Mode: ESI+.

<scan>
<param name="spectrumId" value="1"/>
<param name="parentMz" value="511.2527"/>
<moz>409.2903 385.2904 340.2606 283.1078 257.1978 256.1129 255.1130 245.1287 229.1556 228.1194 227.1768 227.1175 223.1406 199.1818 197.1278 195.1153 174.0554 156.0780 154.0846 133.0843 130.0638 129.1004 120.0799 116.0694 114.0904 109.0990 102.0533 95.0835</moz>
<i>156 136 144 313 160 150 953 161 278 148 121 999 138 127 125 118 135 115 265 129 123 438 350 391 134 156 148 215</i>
<label>"" "" "" "C16H15N2O3+" "C17H25N2+" "C12H18NO5+" "" "" "C16H21O+" "" "C17H23+" "C14H15N2O+" "C12H19N2O2+" "" "C10H17N2O2+" "C15H15+" "" "C11H10N+" "C8H12NO2+" "" "C9H8N+" "C6H13N2O+" "C8H10N+" "C5H10NO2+" "C6H12NO+" "C8H13+" "C4H8NO2+" "C7H11+"</label>
</scan>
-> C27H35N4O6+; most likely C27H34N4O6 as [M+H]+. No structure assigned. A better scan would help confirm this. It comes off at 389 s.

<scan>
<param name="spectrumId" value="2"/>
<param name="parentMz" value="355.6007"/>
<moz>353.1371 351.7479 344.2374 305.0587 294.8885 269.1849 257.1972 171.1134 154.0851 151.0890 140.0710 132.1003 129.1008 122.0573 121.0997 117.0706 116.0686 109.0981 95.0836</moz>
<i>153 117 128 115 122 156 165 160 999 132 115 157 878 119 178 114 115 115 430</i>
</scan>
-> Low-mass fragments fit 140.0710 C7H10NO2+, 116.0686 C5H10NO2+. No formula scored well. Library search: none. It comes off at 416 s.

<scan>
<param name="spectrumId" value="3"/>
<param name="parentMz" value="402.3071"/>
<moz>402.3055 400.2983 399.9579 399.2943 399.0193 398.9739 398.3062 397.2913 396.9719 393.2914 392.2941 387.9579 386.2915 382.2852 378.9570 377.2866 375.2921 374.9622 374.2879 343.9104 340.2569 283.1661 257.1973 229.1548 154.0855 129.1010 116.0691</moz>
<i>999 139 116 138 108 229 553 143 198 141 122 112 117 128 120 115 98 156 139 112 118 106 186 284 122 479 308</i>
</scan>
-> Neutral losses: HCN to 375.2921. Low-mass fragments fit 116.0691 C5H10NO2+. No formula scored well. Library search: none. It comes off at 407 s.

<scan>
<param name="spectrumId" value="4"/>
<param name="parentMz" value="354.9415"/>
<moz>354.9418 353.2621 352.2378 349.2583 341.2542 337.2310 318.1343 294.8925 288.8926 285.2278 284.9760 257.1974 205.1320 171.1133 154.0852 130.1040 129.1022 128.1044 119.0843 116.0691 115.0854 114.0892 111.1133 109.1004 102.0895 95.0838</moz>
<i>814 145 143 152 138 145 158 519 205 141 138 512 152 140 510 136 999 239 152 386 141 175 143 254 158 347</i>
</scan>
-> Low-mass fragments fit 116.0691 C5H10NO2+, 115.0854 C5H11N2O+. No formula scored well. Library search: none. It comes off at 401 s.

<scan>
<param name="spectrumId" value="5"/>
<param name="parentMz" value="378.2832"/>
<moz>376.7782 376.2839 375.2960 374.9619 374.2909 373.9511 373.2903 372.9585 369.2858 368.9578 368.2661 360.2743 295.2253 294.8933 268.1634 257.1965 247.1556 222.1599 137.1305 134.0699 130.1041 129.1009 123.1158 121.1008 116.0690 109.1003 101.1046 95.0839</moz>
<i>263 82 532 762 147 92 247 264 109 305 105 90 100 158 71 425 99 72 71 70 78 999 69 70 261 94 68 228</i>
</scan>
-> Low-mass fragments fit 121.1008 C9H13+, 116.0690 C5H10NO2+, 101.1046 C5H13N2+. No formula scored well. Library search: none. It comes off at 381 s.

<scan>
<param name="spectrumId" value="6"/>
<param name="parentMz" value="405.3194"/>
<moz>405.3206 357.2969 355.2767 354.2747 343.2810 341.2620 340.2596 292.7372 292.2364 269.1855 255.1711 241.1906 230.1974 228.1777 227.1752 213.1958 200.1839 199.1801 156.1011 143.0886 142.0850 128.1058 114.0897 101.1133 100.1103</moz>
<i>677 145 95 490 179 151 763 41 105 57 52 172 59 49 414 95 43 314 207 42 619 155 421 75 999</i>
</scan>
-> Low-mass fragments fit 100.1103 C6H14N+. Tentative formulas, best first: C23H41N4O2+ 0.10. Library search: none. It comes off at 370 s.

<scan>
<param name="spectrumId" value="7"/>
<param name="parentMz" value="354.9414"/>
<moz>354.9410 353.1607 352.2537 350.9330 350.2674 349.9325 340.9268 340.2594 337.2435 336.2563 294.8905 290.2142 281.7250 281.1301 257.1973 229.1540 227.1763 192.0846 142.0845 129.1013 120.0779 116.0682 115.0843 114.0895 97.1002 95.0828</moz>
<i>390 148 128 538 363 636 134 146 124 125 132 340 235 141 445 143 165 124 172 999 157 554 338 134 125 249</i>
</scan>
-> Low-mass fragments fit 116.0682 C5H10NO2+, 115.0843 C5H11N2O+, 97.1002 C7H13+. No formula scored well. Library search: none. It comes off at 377 s.

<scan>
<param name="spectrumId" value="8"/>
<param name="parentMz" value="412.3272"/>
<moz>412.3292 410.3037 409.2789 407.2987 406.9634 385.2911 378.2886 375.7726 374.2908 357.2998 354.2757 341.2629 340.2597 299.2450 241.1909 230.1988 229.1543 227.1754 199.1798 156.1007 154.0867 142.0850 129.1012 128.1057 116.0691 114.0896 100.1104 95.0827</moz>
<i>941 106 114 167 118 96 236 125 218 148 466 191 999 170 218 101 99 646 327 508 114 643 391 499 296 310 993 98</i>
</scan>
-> Low-mass fragments fit 116.0691 C5H10NO2+, 100.1104 C6H14N+. No formula scored well. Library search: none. It comes off at 388 s.

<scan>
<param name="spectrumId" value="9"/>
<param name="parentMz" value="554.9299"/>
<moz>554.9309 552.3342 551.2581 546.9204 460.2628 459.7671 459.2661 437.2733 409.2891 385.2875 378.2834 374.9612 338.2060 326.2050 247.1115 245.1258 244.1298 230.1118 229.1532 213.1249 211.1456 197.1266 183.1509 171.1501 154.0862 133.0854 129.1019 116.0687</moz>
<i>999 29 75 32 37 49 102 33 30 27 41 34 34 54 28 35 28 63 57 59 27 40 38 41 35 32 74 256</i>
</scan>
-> Low-mass fragments fit 154.0862 C8H12NO2+, 116.0687 C5H10NO2+. No formula scored well. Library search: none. It comes off at 380 s.

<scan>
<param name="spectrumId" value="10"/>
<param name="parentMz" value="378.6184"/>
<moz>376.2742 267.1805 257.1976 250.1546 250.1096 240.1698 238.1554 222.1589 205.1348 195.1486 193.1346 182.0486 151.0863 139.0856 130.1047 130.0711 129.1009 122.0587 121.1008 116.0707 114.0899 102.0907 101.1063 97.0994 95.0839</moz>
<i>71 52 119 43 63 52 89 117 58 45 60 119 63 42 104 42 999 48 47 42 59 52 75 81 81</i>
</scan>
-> Low-mass fragments fit 101.1063 C5H13N2+, 97.0994 C7H13+. No formula scored well. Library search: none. It comes off at 406 s.

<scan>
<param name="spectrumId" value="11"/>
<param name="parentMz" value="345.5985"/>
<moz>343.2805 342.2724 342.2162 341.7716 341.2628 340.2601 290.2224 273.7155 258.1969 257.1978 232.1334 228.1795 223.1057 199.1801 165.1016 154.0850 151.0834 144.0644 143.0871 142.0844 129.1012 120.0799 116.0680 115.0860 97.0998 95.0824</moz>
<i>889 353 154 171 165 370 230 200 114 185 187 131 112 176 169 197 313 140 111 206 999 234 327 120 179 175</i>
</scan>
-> Low-mass fragments fit 116.0680 C5H10NO2+, 115.0860 C5H11N2O+, 97.0998 C7H13+. No formula scored well. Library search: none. It comes off at 379 s.

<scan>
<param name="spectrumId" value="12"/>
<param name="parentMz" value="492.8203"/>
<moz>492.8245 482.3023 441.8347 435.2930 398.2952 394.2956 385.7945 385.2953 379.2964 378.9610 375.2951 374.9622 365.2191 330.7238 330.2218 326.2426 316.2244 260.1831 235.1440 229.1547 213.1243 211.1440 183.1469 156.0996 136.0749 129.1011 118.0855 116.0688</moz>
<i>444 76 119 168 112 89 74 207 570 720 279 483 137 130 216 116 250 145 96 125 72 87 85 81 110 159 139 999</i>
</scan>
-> Low-mass fragments fit 118.0855 C5H12NO2+, 116.0688 C5H10NO2+. No formula scored well. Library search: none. It comes off at 372 s.

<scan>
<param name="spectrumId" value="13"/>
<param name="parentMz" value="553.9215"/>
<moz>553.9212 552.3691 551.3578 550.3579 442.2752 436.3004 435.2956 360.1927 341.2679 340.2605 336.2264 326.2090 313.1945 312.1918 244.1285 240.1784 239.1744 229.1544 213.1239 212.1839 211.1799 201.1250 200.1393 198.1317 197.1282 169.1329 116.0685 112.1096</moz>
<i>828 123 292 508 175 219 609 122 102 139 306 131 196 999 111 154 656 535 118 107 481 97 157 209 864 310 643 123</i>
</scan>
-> Low-mass fragments fit 116.0685 C5H10NO2+, 112.1096 C7H14N+. No formula scored well. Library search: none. It comes off at 367 s.

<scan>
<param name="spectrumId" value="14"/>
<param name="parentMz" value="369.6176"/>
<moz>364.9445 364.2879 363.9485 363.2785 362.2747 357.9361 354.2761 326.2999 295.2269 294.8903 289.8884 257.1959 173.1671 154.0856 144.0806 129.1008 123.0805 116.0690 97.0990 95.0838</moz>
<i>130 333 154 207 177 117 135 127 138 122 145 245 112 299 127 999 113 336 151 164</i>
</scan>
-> Low-mass fragments fit 116.0690 C5H10NO2+, 97.0990 C7H13+. No formula scored well. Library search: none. It comes off at 413 s.

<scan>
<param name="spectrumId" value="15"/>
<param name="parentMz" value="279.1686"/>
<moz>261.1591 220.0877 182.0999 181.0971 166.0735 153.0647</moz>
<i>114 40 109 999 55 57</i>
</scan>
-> Tentative formulas, best first: C15H23N2O3+ 0.90. The first would be C15H22N2O3 as [M+H]+. If C15H23N2O3+: main product ions: 261.1591 C15H21N2O2+, 181.0971 C9H13N2O2+, 153.0647 C7H9N2O2+. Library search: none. It comes off at 417 s.

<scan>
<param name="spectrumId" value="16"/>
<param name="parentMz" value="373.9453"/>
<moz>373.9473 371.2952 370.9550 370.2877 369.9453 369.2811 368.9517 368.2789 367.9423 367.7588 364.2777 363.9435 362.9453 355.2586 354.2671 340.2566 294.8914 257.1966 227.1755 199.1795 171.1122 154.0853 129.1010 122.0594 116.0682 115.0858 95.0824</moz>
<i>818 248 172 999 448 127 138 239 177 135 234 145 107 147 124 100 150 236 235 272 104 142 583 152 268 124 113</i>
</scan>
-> Low-mass fragments fit 116.0682 C5H10NO2+, 115.0858 C5H11N2O+. No formula scored well. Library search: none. It comes off at 395 s.

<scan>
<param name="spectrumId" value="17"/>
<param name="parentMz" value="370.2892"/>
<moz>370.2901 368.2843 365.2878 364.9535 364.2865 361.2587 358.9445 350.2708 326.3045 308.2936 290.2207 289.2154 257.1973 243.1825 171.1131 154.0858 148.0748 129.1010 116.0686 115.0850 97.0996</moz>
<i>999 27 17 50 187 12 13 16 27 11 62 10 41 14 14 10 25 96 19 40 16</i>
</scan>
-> Low-mass fragments fit 116.0686 C5H10NO2+, 115.0850 C5H11N2O+, 97.0996 C7H13+. No formula scored well. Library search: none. It comes off at 378 s.

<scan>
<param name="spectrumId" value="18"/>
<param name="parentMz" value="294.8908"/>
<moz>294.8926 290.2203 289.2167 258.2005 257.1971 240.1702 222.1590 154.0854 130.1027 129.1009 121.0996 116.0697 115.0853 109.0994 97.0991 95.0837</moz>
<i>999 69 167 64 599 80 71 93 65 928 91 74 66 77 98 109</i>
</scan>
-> No formula scored well. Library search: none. It comes off at 376 s.

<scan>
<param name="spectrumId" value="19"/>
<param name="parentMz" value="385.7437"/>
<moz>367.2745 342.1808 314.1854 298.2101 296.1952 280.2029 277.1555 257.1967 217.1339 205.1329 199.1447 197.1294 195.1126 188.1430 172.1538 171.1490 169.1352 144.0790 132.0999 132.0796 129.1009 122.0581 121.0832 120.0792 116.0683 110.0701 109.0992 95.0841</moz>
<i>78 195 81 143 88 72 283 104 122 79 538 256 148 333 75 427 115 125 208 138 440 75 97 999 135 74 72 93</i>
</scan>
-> Low-mass fragments fit 116.0683 C5H10NO2+. No formula scored well. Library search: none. It comes off at 385 s.

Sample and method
Organism or sample type: Xenorhabdus
Mass spectrometer: impact
Preparation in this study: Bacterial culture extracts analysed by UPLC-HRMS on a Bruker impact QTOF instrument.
Dataset: Xenorhabdus Photorhabdus GoetheUni
Keywords: Xenorhabdus, Photorhabus
